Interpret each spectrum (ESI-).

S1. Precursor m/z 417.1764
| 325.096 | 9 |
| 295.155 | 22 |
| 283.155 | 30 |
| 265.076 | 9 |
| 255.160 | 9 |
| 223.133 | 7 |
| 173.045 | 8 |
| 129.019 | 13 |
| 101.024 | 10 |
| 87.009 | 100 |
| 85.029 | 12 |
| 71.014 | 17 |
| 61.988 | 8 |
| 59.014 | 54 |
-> C19H29O10-; most likely C19H30O10 as [M-H]-. No structure assigned. (p = 0.84). CE 27.5.
Peak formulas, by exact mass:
59.014 = C2H3O2-
71.014 = C3H3O2-
85.029 = C4H5O2-
87.009 = C3H3O3-
101.024 = C4H5O3-
129.019 = C5H5O4-
173.045 = C7H9O5-

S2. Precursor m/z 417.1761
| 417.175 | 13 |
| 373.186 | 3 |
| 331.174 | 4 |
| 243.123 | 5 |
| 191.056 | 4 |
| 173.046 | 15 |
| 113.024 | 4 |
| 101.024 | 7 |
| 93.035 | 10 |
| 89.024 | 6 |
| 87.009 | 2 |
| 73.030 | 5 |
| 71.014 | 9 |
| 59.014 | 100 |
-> C19H29O10-; most likely C19H30O10 as [M-H]-. No structure assigned. (p = 0.70). CE 27.5.
Peak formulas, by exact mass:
59.014 = C2H3O2-
71.014 = C3H3O2-
73.030 = C3H5O2-
89.024 = C3H5O3-
93.035 = C6H5O-
101.024 = C4H5O3-
113.024 = C5H5O3-
173.046 = C7H9O5-
191.056 = C7H11O6-
417.175 = C19H29O10- (precursor)

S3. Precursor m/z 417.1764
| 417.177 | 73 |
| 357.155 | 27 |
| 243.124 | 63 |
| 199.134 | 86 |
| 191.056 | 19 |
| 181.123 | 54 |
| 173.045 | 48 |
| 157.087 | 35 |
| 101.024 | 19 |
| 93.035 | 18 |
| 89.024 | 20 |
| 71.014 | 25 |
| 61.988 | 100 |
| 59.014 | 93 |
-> Ion formula C19H29O10-; adduct and structure open. (p = 0.97). CE 27.5.
Peak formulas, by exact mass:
59.014 = C2H3O2-
71.014 = C3H3O2-
89.024 = C3H5O3-
93.035 = C6H5O-
101.024 = C4H5O3-
157.087 = C8H13O3-
173.045 = C7H9O5-
181.123 = C11H17O2-
191.056 = C7H11O6-
199.134 = C11H19O3-
243.124 = C12H19O5-
417.177 = C19H29O10- (precursor)

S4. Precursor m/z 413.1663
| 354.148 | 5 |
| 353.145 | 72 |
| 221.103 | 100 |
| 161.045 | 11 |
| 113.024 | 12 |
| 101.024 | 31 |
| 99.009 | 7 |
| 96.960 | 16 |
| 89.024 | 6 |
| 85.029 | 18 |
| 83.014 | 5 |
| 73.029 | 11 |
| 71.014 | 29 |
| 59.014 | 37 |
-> Tentatively CCCOC1OC(CO)C(O)C(O)C1OC1OCC(O)C(O)C1O or a related isomer (C14H26O10, [M+CH3COO]-). Class: Organooxygen compounds. (p = 0.58). CE 27.5.
Chance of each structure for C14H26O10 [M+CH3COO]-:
CCCOC1OC(CO)C(O)C(O)C1OC1OCC(O)C(O)C1O, p=0.35
CC(C)OC1OC(COC2OCC(O)C(O)C2O)C(O)C(O)C1O, p=0.05
CCCOC1OC(COC2OCC(O)C(O)C2O)C(O)C(O)C1O, p=0.05
something else, p=0.55
Peak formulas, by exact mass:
59.014 = C2H3O2-
71.014 = C3H3O2-
73.029 = C3H5O2-
83.014 = C4H3O2-
85.029 = C4H5O2-
89.024 = C3H5O3-
99.009 = C4H3O3-
101.024 = C4H5O3-
113.024 = C5H5O3-
161.045 = C6H9O5-
221.103 = C9H17O6-

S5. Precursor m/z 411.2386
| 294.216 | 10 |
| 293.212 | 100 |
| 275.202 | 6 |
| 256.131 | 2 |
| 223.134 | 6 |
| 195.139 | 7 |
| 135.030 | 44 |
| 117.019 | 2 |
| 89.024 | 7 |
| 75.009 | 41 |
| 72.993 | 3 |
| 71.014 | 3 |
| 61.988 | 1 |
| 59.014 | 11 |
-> C22H35O7-; most likely C22H36O7 as [M-H]-. No structure assigned. CE 27.5.

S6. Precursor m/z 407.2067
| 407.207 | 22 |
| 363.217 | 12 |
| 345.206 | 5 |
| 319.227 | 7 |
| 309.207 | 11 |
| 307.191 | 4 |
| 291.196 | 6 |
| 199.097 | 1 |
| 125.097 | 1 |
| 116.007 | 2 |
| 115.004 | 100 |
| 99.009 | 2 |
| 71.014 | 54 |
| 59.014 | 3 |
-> C22H31O7-; most likely C22H32O7 as [M-H]-. No structure assigned. (p = 0.85). CE 27.5.
Peak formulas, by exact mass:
71.014 = C3H3O2-
115.004 = C4H3O4-
407.207 = C22H31O7- (precursor)

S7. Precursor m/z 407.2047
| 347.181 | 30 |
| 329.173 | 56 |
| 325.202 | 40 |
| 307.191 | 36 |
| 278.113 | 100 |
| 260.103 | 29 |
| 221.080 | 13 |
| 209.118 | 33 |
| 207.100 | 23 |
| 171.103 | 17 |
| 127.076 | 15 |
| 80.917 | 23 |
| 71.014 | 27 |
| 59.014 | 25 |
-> Fragments with one fitting formula: 127.076 C7H11O2-, 71.014 C3H3O2-, 59.014 C2H3O2-. Formula: undetermined. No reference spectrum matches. CE 27.5.

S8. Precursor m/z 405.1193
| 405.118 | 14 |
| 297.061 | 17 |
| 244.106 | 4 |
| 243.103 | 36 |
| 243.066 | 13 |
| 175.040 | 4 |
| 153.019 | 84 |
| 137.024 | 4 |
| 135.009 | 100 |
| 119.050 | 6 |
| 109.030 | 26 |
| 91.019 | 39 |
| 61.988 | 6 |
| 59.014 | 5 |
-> Tentatively O=C(OCc1ccccc1)c1ccc(OC2OC(CO)C(O)C(O)C2O)cc1O or a related isomer (C20H22O9, [M-H]-). (p = 0.52). CE 27.5.
Chance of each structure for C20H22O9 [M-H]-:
O=C(OCc1ccccc1)c1c(O)cccc1OC1OC(CO)C(O)C(O)C1O, p=0.30
O=C(OCc1ccccc1)c1ccc(OC2OC(CO)C(O)C(O)C2O)cc1O, p=0.03
trichocarpin, O=C(OCc1ccccc1)c1cc(O)ccc1OC1OC(CO)C(O)C(O)C1O, p=0.03
something else, p=0.64
Peak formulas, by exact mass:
59.014 = C2H3O2-
109.030 = C6H5O2-
119.050 = C8H7O-
153.019 = C7H5O4-
243.103 = C15H15O3-
405.118 = C20H21O9- (precursor)

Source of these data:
Species named by the depositors: Broussonetia papyrifera
Instrument: Q Exactive
Data set: Reference metabolome of Broussonetia papyrifera, several tissues, redundant spectra removed
